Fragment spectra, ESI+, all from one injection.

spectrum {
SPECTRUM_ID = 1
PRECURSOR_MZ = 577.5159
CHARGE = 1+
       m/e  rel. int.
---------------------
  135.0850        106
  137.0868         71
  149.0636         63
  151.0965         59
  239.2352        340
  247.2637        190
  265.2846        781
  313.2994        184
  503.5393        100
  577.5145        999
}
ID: Best ion formula, uncertain: C37H69O4+. A better scan would help confirm this. Much of the strong signal is not assigned to this ion. Eluted at 1675 s.

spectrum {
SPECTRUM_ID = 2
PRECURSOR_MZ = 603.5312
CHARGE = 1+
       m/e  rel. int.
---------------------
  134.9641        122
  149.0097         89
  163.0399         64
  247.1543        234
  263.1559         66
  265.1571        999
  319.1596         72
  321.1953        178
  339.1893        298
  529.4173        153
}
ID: Composition C39H71O4+; not identified further. A better scan would help confirm this. Eluted at 1675 s.

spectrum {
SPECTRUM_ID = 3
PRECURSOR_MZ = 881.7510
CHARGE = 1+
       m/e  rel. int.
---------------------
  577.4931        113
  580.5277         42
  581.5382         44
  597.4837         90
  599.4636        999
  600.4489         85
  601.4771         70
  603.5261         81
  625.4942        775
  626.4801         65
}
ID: C55H102NaO6+; most likely C55H102O6 as [M+Na]+. No structure assigned. Class: Glycerolipids. A better scan would help confirm this. Eluted at 1676 s.
Annotated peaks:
- 577.4931 = C38H66NaO2+
- 597.4837 = C37H66NaO4+
- 599.4636 = C36H64NaO5+
- 601.4771 = C36H66NaO5+

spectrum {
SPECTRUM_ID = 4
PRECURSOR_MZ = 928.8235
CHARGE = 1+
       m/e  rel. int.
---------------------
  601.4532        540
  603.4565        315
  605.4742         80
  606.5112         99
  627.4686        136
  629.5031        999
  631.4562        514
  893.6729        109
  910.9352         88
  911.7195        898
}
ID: Best ion formula, uncertain: C59H108NO6+. What was isolated is the M+2 isotope of that ion. Eluted at 1677 s.

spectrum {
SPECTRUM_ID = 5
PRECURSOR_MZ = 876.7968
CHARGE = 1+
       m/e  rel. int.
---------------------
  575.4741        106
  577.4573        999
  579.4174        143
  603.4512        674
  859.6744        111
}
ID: Best ion formula, uncertain: C55H106NO6+. A better scan would help confirm this. Much of the strong signal is not assigned to this ion. Eluted at 1679 s.

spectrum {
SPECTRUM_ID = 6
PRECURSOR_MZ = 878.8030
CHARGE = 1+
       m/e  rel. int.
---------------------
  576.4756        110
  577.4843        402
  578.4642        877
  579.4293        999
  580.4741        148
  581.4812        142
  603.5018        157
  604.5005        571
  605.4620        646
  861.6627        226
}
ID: Best ion formula, uncertain: C55H106NO6+. What was isolated is the M+2 isotope of that ion. Eluted at 1679 s.

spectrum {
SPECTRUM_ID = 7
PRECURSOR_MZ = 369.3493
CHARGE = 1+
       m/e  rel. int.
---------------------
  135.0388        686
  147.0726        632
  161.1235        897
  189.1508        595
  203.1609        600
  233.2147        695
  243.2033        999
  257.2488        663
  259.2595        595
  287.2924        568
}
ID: Best ion formula, uncertain: C27H45+. A better scan would help confirm this. Much of the strong signal is not assigned to this ion. Eluted at 1683 s.

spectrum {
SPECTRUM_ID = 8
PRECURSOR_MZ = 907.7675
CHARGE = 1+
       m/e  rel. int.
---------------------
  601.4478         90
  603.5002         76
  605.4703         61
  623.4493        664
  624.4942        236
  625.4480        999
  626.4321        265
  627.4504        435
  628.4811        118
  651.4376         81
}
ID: Composition C57H104NaO6+; not identified further. A better scan would help confirm this. Eluted at 1687 s.

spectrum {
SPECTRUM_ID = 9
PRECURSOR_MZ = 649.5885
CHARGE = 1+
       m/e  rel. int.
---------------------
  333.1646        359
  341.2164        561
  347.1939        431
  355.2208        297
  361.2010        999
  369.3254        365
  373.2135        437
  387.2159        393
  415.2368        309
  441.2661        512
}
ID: Best ion formula, uncertain: C45H77O2+. A better scan would help confirm this. Much of the strong signal is not assigned to this ion. Eluted at 1691 s.

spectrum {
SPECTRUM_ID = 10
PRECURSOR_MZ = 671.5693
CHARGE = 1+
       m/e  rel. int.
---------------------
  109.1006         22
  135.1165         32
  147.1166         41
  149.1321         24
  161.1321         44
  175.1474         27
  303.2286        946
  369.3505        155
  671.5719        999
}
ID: A weak lead: CE 18:2, C45H76O2, [M+Na]+. Eluted at 1695 s.
Annotated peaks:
- 147.1166 = C11H15+
- 161.1321 = C12H17+
- 303.2286 = C18H32NaO2+
- 369.3505 = C27H45+
- 671.5719 = C45H76NaO2+ precursor

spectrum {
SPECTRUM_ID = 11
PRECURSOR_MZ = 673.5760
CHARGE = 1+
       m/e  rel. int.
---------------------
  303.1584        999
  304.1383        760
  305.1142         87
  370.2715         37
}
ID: Composition C45H76NaO2+; not identified further. What was isolated is the M+2 isotope of that ion. Eluted at 1696 s.

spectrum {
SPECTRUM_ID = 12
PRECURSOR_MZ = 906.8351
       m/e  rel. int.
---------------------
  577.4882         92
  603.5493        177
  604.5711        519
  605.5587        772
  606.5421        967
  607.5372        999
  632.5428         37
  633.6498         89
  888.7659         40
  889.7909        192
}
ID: Composition C57H110NO6+; not identified further. What was isolated is the M+2 isotope of that ion. Eluted at 1700 s.

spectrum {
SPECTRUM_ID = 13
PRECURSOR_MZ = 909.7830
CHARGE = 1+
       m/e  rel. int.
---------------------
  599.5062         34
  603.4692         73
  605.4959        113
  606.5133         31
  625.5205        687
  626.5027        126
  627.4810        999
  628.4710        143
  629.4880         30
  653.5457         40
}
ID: Best ion formula, uncertain: C59H105O6+. This ion alone may not settle the call. Eluted at 1700 s.

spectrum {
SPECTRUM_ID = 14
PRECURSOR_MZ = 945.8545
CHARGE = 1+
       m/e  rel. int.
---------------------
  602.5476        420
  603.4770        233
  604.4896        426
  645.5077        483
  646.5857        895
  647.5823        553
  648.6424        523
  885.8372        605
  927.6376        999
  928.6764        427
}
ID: Best ion formula, uncertain: C59H113N2O6+. This ion alone may not settle the call. Eluted at 1701 s.
Annotated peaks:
- 602.5476 = C39H72NO3+
- 604.4896 = C37H66NO5+
- 647.5823 = C41H77NO4+•
- 885.8372 = C57H109N2O4+

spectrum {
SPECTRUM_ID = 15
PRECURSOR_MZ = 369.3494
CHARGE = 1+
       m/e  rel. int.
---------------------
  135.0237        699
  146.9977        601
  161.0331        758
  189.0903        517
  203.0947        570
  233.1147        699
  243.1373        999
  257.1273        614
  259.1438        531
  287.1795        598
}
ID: Composition C27H45+; not identified further. A better scan would help confirm this. Much of the strong signal is not assigned to this ion. Eluted at 1702 s.

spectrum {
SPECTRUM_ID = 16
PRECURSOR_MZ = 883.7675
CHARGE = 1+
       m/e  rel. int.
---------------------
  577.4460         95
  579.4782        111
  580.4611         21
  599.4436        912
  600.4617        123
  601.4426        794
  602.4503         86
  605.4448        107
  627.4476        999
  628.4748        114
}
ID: Composition C55H104NaO6+; not identified further. A better scan would help confirm this. Eluted at 1705 s.

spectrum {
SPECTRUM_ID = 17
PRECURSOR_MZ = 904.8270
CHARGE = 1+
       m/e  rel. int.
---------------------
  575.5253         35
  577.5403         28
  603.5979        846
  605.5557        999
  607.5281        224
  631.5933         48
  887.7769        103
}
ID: Composition C57H110NO6+; not identified further. A better scan would help confirm this. Eluted at 1707 s.

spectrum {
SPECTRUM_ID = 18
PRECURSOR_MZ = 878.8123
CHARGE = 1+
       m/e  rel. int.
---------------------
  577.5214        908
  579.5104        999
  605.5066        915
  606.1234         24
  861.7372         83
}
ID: Composition C55H108NO6+; not identified further. Much of the strong signal is not assigned to this ion. Eluted at 1707 s.

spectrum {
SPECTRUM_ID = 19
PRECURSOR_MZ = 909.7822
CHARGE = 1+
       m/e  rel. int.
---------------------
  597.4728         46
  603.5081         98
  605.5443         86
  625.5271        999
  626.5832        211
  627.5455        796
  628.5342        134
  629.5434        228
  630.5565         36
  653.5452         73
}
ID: Composition C57H106NaO6+; not identified further. A better scan would help confirm this. Eluted at 1710 s.

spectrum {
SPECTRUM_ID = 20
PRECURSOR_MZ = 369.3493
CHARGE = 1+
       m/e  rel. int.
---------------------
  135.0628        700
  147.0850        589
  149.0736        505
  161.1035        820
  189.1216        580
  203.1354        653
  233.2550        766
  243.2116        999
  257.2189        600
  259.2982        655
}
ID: Best ion formula, uncertain: C27H45+. A better scan would help confirm this. Much of the strong signal is not assigned to this ion. Eluted at 1713 s.

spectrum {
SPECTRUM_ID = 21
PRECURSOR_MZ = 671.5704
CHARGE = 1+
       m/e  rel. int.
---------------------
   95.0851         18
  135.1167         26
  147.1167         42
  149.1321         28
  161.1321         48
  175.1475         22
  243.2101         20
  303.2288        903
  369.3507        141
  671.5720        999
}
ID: A weak lead: CE 18:2, C45H76O2, [M+Na]+. Eluted at 1715 s.
Annotated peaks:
- 147.1167 = C11H15+
- 161.1321 = C12H17+
- 303.2288 = C18H32NaO2+
- 369.3507 = C27H45+
- 671.5720 = C45H76NaO2+ precursor

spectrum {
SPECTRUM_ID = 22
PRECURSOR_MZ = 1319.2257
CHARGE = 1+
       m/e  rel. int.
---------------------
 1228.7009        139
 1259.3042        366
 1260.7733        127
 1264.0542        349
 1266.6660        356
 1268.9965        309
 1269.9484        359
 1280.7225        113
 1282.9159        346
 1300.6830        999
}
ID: Best ion formula, uncertain: C90H160NO4+. This ion alone may not settle the call. Much of the strong signal is not assigned to this ion. Eluted at 1722 s.

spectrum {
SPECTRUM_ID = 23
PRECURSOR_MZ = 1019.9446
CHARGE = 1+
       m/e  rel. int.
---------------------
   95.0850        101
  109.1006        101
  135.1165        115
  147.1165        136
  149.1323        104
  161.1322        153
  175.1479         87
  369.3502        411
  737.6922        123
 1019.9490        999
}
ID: C72H123O2+; most likely C72H122O2 as [M+H]+. No structure assigned. A better scan would help confirm this. Eluted at 1722 s.
Annotated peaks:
- 95.0850 = C7H11+
- 109.1006 = C8H13+
- 135.1165 = C10H15+
- 147.1165 = C11H15+
- 149.1323 = C11H17+
- 161.1322 = C12H17+
- 175.1479 = C13H19+
- 369.3502 = C27H45+
- 737.6922 = C54H89+
- 1019.9490 = C72H123O2+ precursor
Ranked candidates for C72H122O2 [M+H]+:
- CC(C)CCCC(C)C1CCC2C3CC=C4CC(CCCCCCCCC=CCCCCCCCC(=O)OC5CCC6(C)C(=CCC7C6CCC6(C)C(C(C)CCCC(C)C)CCC76)C5)CCC4(C)C3CCC12C (25%)
- none of these (75%)

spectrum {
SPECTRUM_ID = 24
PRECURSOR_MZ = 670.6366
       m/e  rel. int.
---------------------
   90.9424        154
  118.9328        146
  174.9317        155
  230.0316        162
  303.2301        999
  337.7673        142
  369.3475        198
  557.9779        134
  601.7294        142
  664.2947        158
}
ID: Best ion formula, uncertain: C45H82NO2+. What was isolated is the M+2 isotope of that ion. Eluted at 1725 s.

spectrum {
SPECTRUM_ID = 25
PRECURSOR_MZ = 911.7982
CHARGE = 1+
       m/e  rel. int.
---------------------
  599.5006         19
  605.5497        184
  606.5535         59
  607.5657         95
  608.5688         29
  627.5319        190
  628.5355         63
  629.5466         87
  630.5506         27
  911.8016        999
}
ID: C57H108NaO6+; most likely C57H108O6 as [M+Na]+. No structure assigned. Class: Glycerolipids. Eluted at 1727 s.
Annotated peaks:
- 599.5006 = C37H68NaO4+
- 605.5497 = C39H73O4+
- 607.5657 = C39H75O4+
- 627.5319 = C39H72NaO4+
- 911.8016 = C57H108NaO6+ precursor

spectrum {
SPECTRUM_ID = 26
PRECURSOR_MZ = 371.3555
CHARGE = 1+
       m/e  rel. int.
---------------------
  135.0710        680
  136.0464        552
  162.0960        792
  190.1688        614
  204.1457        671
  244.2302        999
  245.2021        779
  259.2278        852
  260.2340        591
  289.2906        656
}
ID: Best ion formula, uncertain: C27H45+. What was isolated is the M+2 isotope of that ion. Eluted at 1730 s.

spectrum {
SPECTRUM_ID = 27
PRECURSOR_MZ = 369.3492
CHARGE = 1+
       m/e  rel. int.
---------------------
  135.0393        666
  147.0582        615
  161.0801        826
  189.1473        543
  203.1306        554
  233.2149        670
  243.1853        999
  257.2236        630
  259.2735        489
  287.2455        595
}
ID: Composition C27H45+; not identified further. A better scan would help confirm this. Much of the strong signal is not assigned to this ion. Eluted at 1732 s.

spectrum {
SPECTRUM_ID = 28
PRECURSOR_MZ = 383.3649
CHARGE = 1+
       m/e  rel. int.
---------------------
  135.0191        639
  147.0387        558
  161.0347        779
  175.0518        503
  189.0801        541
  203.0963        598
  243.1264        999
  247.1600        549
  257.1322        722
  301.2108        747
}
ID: Composition C28H47+; not identified further. A better scan would help confirm this. Much of the strong signal is not assigned to this ion. Eluted at 1733 s.

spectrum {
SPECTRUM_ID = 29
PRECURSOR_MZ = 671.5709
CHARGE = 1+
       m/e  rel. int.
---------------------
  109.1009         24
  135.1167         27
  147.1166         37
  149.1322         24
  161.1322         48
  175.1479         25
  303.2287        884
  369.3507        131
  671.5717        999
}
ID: A weak lead: CE 18:2, C45H76O2, [M+Na]+. Eluted at 1734 s.
Annotated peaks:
- 147.1166 = C11H15+
- 161.1322 = C12H17+
- 303.2287 = C18H32NaO2+
- 369.3507 = C27H45+
- 671.5717 = C45H76NaO2+ precursor

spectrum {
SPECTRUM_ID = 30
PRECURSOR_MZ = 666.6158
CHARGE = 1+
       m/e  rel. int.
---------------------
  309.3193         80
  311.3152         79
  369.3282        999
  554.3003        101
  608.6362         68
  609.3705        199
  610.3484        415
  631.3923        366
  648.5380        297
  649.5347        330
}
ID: Best ion formula, uncertain: C45H80NO2+. A better scan would help confirm this. Much of the strong signal is not assigned to this ion. Eluted at 1737 s.

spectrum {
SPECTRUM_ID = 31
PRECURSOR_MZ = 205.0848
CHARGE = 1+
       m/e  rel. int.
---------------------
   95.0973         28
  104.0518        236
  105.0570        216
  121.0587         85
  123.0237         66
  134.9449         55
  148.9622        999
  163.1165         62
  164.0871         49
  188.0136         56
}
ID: Best ion formula, uncertain: C12H13O3+. A better scan would help confirm this. Much of the strong signal is not assigned to this ion. Eluted at 1741 s.

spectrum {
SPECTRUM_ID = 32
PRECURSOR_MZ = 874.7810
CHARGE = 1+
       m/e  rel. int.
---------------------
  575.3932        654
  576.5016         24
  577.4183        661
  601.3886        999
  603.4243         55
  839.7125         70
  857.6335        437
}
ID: Best ion formula, uncertain: C55H104NO6+. Much of the strong signal is not assigned to this ion. Eluted at 1743 s.

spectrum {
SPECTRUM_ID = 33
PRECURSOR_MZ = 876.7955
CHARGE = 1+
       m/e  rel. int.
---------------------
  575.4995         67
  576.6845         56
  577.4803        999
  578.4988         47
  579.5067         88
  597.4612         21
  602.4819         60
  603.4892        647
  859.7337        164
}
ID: Best ion formula, uncertain: C55H106NO6+. Eluted at 1744 s.
Annotated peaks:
- 575.4995 = C37H67O4+
- 577.4803 = C36H65O5+

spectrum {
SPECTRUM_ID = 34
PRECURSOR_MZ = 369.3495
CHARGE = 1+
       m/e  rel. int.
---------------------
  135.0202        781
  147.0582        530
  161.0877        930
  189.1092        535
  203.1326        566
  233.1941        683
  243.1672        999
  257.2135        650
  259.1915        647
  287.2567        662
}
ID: Composition C27H45+; not identified further. A better scan would help confirm this. Much of the strong signal is not assigned to this ion. Eluted at 1746 s.

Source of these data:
Organism or sample type: Homo sapiens
Mass spectrometer: LTQ Velos ETD
Study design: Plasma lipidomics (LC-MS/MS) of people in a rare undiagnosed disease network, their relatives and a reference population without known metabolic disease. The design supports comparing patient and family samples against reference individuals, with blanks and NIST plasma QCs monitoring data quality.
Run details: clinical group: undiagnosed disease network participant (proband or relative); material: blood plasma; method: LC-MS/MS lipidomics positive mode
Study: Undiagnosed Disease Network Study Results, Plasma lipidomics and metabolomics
